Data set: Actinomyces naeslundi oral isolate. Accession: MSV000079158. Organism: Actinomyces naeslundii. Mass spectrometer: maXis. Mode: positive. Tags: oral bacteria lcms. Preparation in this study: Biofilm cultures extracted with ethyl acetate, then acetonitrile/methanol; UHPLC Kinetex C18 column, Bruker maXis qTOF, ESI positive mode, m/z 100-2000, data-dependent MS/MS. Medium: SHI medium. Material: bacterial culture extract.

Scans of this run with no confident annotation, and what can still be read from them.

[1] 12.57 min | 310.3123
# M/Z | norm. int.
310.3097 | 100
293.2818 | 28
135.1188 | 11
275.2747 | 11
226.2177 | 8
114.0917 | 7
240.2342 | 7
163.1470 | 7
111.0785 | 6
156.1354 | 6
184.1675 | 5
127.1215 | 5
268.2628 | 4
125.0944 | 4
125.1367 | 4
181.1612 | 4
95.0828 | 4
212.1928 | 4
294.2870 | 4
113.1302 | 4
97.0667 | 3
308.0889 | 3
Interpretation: Best ion formula, uncertain: C20H40NO+.

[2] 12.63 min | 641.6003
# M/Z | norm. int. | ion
332.2924 | 100 | 
333.2936 | 54 | 
334.3061 | 11 | C20H41NNaO+
171.1148 | 10 | 
540.8656 | 10 | 
546.8480 | 10 | 
573.7543 | 9 | 
327.2180 | 9 | 
284.9206 | 9 | 
469.3549 | 9 | 
297.2384 | 9 | 
329.2420 | 9 | 
333.2444 | 9 | 
603.8176 | 8 | 
173.0808 | 8 | 
280.9137 | 8 | 
319.1551 | 8 | 
204.0820 | 8 | 
262.9192 | 8 | 
265.2574 | 8 | 
337.1101 | 7 | 
501.3971 | 7 | 
Interpretation: A weak lead: FA 20:1 amide, C20H39NO, [2M+Na]+. This ion alone may not settle the call.

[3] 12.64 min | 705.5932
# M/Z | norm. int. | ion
184.0726 | 100 | C5H15NO4P+
705.5908 | 14 | C39H82N2O6P+ (precursor)
703.5728 | 13 | 
563.4940 | 11 | 
185.0754 | 10 | 
703.4402 | 8 | 
185.0066 | 7 | 
438.1956 | 7 | 
128.0544 | 7 | 
264.9205 | 6 | 
564.5062 | 6 | 
125.0006 | 6 | 
360.6671 | 6 | 
396.3046 | 6 | 
167.9819 | 6 | 
158.9673 | 6 | 
665.3640 | 6 | 
702.5115 | 6 | 
313.1819 | 5 | 
107.9642 | 5 | 
649.3221 | 5 | 
701.5676 | 5 | 
Interpretation: Ion C39H82N2O6P+, likely [M+H]+ of C39H81N2O6P; structure open. Class: Sphingolipids.

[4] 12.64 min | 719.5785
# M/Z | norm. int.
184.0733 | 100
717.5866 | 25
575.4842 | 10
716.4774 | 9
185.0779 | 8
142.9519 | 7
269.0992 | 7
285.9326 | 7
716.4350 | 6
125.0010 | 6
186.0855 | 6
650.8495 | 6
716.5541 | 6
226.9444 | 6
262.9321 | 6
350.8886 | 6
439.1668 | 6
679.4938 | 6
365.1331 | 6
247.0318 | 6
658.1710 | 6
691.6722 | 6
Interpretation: A weak lead: PC O-32:1, C40H80NO7P, [M+H]+. What was isolated is the M+1 isotope of that ion.

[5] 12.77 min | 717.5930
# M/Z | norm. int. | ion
184.0723 | 100 | C5H15NO4P+
358.3054 | 23 | 
385.2382 | 23 | 
717.5876 | 12 | C40H82N2O6P+ (precursor)
715.5103 | 9 | 
668.4528 | 9 | 
135.0011 | 7 | 
185.0750 | 7 | 
705.5795 | 7 | 
272.1932 | 7 | 
124.9979 | 7 | C4HN2O3+
325.1669 | 7 | C16H26N2O3P+
575.4955 | 7 | 
137.0091 | 6 | 
384.2623 | 6 | 
685.3790 | 6 | 
91.0017 | 6 | 
226.0189 | 6 | 
381.3033 | 6 | 
386.2445 | 6 | 
448.9339 | 6 | 
167.9741 | 6 | 
Interpretation: Probably SM 35:1;O2, C40H81N2O6P, as [M+H]+.

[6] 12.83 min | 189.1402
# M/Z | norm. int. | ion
149.1183 | 100 | C10H15N+•
189.1386 | 88 | C12H17N2+ (precursor)
134.0965 | 47 | C9H12N+ (C3H5N lost)
135.1041 | 16 | C9H13N+•
147.9368 | 14 | 
159.0879 | 13 | 
148.1039 | 12 | 
174.1324 | 11 | 
132.0808 | 10 | C9H10N+ (C3H7N lost)
150.1199 | 10 | 
130.0530 | 10 | 
157.0761 | 10 | 
161.9497 | 9 | 
143.9913 | 8 | 
128.9637 | 7 | 
136.9114 | 6 | 
Interpretation: Ion formula C12H17N2+; adduct and structure open. This scan alone may not settle the call.

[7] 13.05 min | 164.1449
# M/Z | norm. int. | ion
164.1429 | 100 | C11H18N+ (precursor)
135.1036 | 52 | C9H13N+•
134.0975 | 28 | 
148.1096 | 21 | 
149.1190 | 13 | C10H15N+•
144.0653 | 5 | 
136.1067 | 5 | 
106.0640 | 5 | C7H8N+ (C4H10 lost)
146.0965 | 5 | 
134.1497 | 4 | 
150.1136 | 4 | 
150.1232 | 4 | 
121.0980 | 4 | 
150.0893 | 4 | 
110.0609 | 4 | 
121.0827 | 4 | 
130.1234 | 4 | 
120.0828 | 4 | 
162.1296 | 4 | 
148.0821 | 3 | 
162.1095 | 3 | 
114.9602 | 3 | 
Interpretation: Ion C11H18N+, likely [M+H]+ of C11H17N; structure open. This scan alone may not settle the call.

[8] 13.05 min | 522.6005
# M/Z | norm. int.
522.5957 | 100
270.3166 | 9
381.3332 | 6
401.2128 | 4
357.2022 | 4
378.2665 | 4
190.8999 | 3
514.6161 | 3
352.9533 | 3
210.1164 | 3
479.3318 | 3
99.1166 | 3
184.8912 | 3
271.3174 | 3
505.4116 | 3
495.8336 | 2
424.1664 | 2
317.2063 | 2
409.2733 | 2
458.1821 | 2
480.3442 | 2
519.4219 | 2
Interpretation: Best ion formula, uncertain: C36H76N+. This scan alone may not settle the call.

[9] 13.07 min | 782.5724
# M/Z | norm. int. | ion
184.0735 | 100 | C5H15NO4P+
782.5687 | 35 | C44H81NO8P+ (precursor)
780.5878 | 11 | 
185.0770 | 11 | 
666.4789 | 10 | 
780.5295 | 9 | 
779.5350 | 8 | 
218.1010 | 8 | C9H16NO5+
402.3058 | 7 | 
124.9983 | 7 | 
780.0117 | 7 | 
238.9107 | 7 | 
292.0529 | 7 | 
213.2000 | 7 | 
329.2377 | 7 | 
186.0811 | 6 | 
212.0247 | 6 | 
643.1956 | 6 | 
718.4842 | 6 | 
509.2539 | 6 | 
146.9774 | 6 | 
184.0226 | 6 | C7H6NO5+
Interpretation: Probably PC 36:4, C44H80NO8P, as [M+H]+.

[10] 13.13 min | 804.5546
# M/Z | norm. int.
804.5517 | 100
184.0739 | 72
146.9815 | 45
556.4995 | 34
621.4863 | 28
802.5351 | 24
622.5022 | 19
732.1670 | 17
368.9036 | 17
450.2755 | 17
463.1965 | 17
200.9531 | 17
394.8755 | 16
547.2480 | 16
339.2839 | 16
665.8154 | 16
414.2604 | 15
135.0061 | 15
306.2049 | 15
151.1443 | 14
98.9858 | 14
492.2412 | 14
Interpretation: Best ion formula, uncertain: C44H80NNaO8P+. This ion alone may not settle the call.

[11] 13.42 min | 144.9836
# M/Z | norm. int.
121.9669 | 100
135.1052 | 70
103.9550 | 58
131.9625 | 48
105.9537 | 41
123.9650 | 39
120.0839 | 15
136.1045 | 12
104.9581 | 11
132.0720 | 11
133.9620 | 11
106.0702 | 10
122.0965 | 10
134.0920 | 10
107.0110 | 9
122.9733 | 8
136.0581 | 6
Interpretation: Reads as inorganic or metal-containing ion.

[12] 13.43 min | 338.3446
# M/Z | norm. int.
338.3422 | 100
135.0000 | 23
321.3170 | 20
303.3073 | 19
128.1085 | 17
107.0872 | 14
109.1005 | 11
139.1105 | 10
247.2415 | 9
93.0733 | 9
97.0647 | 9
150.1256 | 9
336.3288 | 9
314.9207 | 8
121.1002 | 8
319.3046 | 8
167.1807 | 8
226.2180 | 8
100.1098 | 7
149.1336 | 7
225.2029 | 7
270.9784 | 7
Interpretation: Ion formula C22H44NO+; adduct and structure open. This scan alone may not settle the call.

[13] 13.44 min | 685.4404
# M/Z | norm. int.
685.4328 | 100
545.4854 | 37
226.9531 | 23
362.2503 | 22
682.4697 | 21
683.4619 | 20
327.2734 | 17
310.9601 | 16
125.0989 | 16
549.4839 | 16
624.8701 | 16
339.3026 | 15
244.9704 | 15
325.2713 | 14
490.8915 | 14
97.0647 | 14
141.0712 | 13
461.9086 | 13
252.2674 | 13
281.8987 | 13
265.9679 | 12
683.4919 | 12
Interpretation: Ion formula C42H63NaO4P+; adduct and structure open. This ion alone may not settle the call. Much of the strong signal is not assigned to this ion.

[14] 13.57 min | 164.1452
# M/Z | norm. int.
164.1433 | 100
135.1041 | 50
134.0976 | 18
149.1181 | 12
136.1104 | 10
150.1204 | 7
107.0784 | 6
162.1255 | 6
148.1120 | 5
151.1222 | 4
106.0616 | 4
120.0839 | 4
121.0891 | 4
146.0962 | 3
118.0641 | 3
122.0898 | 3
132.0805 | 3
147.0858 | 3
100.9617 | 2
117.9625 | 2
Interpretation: Ion C11H18N+, likely [M+H]+ of C11H17N; structure open.

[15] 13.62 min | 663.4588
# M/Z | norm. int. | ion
663.4529 | 100 | C42H64O4P+ (precursor)
495.2657 | 87 | C30H40O4P+ (C12H24 lost)
439.2030 | 67 | C26H32O4P+
496.2699 | 33 | 
607.3907 | 29 | C38H56O4P+ (C4H8 lost)
440.2059 | 28 | 
383.1393 | 19 | C22H24O4P+
551.3281 | 14 | C34H48O4P+ (C8H16 lost)
608.3915 | 14 | 
552.3267 | 7 | 
147.1167 | 6 | C11H15+
497.2726 | 6 | 
307.1103 | 6 | C23H15O+
384.1432 | 5 | 
327.0777 | 5 | 
363.1714 | 4 | 
441.2061 | 4 | 
328.0834 | 4 | 
609.3978 | 3 | 
150.1282 | 3 | 
251.0469 | 3 | 
661.4298 | 2 | 
Interpretation: Likely Tris(2,4-di-tert-butylphenyl)phosphate, CC(C)(C)c1ccc(OP(=O)(Oc2ccc(C(C)(C)C)cc2C(C)(C)C)Oc2ccc(C(C)(C)C)cc2C(C)(C)C)c(C(C)(C)C)c1 (C42H63O4P, [M+H]+). Class: Organic phosphoric acids and derivatives.
Ranked candidates for C42H63O4P [M+H]+: 82% Tris(2,4-di-tert-butylphenyl)phosphate, CC(C)(C)c1ccc(OP(=O)(Oc2ccc(C(C)(C)C)cc2C(C)(C)C)Oc2ccc(C(C)(C)C)cc2C(C)(C)C)c(C(C)(C)C)c1 | 18% not listed

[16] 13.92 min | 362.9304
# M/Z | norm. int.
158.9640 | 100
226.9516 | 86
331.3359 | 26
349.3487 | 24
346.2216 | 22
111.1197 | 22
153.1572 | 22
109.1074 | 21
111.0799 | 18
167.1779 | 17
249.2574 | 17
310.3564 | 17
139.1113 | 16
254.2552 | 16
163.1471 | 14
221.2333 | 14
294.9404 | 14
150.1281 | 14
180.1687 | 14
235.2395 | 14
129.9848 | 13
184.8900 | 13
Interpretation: Reads as inorganic or metal-containing ion. This scan alone may not settle the call.

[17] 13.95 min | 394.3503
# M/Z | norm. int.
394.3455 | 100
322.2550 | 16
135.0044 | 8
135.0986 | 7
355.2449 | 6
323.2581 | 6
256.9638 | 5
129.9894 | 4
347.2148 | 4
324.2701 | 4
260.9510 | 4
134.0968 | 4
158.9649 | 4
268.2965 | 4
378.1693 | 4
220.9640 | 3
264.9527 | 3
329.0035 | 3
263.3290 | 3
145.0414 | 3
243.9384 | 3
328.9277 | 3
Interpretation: Best ion formula, uncertain: C28H44N+. The call may need more than this one scan.

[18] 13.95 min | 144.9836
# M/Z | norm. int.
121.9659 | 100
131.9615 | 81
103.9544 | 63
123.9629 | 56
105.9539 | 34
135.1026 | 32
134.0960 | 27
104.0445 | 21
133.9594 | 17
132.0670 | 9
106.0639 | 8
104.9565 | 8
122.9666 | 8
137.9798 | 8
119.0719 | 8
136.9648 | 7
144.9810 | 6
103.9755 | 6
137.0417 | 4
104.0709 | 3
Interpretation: Reads as inorganic or metal-containing ion.

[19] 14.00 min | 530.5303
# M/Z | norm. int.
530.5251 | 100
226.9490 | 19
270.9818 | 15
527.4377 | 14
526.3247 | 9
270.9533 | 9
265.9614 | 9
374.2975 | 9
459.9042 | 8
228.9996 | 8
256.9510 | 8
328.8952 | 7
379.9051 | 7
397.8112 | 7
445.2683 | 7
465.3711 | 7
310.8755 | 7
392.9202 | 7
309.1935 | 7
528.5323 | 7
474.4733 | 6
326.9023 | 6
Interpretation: Best ion formula, uncertain: C34H69NNaO+. This ion alone may not settle the call.

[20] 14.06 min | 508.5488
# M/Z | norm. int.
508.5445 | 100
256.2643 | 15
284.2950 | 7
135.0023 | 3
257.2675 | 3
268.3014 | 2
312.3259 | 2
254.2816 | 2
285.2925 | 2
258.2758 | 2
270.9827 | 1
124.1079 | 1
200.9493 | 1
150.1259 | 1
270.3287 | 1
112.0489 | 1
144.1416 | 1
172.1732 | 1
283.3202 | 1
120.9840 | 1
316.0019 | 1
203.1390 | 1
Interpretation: Ion C34H70NO+, likely [M+H]+ of C34H69NO; structure open.

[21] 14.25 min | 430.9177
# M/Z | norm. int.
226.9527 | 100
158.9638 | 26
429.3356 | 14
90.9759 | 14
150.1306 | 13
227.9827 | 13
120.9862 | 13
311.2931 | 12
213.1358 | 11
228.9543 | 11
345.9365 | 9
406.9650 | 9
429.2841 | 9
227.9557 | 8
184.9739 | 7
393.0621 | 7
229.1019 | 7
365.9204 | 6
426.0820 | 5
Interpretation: Reads as inorganic or metal-containing ion.

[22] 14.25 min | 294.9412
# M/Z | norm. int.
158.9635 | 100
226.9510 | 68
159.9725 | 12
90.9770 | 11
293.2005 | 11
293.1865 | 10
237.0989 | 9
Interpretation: Reads as inorganic or metal-containing ion.
